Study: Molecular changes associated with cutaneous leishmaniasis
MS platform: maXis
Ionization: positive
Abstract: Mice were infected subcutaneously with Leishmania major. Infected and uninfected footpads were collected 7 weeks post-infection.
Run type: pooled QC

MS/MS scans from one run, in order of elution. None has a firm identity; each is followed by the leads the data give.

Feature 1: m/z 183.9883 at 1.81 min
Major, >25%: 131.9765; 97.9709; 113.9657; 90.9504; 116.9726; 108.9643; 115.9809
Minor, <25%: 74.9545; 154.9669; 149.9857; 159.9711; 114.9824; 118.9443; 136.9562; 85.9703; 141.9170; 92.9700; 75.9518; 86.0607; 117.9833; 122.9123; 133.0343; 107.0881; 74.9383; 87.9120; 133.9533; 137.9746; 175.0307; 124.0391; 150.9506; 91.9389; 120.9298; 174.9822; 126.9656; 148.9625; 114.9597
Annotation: Likely inorganic or metal-containing ion.

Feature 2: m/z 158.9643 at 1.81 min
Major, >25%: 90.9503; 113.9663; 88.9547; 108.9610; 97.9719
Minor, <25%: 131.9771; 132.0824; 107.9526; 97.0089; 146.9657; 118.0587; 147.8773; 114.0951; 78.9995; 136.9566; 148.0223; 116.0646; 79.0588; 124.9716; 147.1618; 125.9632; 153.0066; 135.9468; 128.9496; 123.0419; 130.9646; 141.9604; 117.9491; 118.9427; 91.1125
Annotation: Likely inorganic or metal-containing ion. This scan alone may not settle the call.

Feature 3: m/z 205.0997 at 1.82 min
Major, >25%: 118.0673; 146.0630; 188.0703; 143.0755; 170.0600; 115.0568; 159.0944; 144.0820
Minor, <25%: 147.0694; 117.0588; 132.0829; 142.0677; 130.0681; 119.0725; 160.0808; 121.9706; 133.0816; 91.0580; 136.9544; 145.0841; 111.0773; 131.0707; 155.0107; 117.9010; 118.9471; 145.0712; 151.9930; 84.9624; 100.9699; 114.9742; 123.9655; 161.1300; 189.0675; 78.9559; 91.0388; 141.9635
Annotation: C11H13N2O2+; most likely C11H12N2O2 as [M+H]+. No structure assigned. Much of the strong signal is not assigned to this ion.

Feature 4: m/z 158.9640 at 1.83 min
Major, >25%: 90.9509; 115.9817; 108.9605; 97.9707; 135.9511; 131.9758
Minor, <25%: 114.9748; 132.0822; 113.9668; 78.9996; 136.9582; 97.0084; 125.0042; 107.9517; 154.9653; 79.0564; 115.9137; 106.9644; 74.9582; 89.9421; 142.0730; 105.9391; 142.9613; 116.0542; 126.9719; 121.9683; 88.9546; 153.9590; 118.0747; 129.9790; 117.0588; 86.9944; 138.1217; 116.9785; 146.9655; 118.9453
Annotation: Likely inorganic or metal-containing ion. This scan alone may not settle the call.

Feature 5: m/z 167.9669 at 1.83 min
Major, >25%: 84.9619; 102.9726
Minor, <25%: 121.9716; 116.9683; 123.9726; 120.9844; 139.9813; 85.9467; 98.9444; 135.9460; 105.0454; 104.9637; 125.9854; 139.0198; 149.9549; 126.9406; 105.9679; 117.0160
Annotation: Likely inorganic or metal-containing ion.

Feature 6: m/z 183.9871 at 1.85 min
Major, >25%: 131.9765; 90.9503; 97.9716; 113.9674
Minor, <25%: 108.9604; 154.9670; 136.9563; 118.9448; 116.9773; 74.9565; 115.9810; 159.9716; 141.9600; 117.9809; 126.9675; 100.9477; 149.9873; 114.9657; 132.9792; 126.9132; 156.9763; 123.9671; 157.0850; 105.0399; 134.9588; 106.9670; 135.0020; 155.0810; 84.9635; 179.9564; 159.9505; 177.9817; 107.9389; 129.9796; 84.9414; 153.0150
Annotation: Likely inorganic or metal-containing ion.

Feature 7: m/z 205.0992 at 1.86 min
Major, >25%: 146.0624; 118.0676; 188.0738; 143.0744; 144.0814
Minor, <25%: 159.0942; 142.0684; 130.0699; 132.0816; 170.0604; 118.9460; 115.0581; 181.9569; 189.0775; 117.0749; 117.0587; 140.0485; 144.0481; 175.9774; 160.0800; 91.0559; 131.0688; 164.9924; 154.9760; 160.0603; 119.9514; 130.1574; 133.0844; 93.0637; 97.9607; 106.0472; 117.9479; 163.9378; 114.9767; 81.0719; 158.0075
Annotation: Mass differences fit NH3 to 188.0738, CH2O2 to 159.0942. By mass alone: 144.0814 C10H10N+, 132.0816 C9H10N+.

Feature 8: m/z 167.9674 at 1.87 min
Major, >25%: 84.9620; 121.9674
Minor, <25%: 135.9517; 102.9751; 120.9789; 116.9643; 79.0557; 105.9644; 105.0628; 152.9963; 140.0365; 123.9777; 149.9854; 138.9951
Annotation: Likely inorganic or metal-containing ion.

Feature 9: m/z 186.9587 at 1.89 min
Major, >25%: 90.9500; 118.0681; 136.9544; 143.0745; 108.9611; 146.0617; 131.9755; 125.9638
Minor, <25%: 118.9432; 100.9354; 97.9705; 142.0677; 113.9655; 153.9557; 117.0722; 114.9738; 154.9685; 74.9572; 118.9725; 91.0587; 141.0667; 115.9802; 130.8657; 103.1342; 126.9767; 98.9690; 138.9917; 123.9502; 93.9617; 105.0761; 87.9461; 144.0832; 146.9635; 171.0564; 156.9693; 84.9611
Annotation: Likely inorganic or metal-containing ion. This scan alone may not settle the call.

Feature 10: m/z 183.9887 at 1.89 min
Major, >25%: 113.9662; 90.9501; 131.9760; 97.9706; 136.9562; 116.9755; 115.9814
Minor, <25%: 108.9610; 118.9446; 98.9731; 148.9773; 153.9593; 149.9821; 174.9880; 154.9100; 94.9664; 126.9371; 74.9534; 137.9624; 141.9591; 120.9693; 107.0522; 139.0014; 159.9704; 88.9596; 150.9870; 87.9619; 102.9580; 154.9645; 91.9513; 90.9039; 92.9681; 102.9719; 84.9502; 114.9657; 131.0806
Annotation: Likely inorganic or metal-containing ion.

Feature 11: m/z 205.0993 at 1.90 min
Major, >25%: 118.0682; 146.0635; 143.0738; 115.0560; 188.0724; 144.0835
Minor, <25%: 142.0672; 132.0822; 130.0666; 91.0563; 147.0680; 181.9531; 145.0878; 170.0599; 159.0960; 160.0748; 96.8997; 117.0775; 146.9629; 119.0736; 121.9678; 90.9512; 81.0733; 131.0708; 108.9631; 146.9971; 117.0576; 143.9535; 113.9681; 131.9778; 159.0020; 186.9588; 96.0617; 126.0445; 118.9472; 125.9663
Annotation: C11H13N2O2+; most likely C11H12N2O2 as [M+H]+. No structure assigned. Much of the strong signal is not assigned to this ion.

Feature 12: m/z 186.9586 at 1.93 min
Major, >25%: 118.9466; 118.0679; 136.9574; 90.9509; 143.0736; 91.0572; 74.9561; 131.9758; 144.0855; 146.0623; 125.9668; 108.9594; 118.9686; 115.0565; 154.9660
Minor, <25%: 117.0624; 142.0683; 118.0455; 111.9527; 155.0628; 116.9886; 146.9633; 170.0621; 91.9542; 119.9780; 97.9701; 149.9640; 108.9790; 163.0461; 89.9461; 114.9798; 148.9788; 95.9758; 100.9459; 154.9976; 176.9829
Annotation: Likely inorganic or metal-containing ion. This scan alone may not settle the call.

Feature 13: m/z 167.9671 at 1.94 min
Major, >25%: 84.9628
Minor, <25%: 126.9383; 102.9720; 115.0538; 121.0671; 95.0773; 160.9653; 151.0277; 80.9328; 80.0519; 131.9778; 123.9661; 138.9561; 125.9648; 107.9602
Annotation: Likely inorganic or metal-containing ion. This scan alone may not settle the call.

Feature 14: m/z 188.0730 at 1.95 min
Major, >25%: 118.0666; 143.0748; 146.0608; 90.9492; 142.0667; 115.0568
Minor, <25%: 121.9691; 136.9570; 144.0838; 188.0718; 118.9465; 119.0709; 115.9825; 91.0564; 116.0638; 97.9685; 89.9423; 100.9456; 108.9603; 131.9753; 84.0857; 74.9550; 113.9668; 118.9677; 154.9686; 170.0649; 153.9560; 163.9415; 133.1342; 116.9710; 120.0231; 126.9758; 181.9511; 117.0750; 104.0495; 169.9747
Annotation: Best ion formula, uncertain: C8H14NO2S+. The call may need more than this one scan.

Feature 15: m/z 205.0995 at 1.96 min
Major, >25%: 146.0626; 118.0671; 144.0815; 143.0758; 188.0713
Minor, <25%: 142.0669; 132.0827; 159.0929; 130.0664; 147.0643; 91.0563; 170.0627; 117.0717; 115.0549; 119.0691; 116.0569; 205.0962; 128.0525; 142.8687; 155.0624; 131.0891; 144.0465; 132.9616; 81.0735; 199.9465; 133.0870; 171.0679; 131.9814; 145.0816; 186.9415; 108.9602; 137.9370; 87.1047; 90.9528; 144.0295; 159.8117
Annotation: C11H13N2O2+; most likely C11H12N2O2 as [M+H]+. No structure assigned. Much of the strong signal is not assigned to this ion.

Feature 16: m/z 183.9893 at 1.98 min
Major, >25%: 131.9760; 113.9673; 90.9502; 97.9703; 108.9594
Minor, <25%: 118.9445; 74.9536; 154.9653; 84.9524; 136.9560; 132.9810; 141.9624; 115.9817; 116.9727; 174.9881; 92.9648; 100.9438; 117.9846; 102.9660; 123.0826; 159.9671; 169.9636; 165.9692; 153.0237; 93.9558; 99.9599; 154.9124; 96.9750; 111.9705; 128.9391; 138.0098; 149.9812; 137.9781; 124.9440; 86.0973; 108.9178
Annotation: Likely inorganic or metal-containing ion.
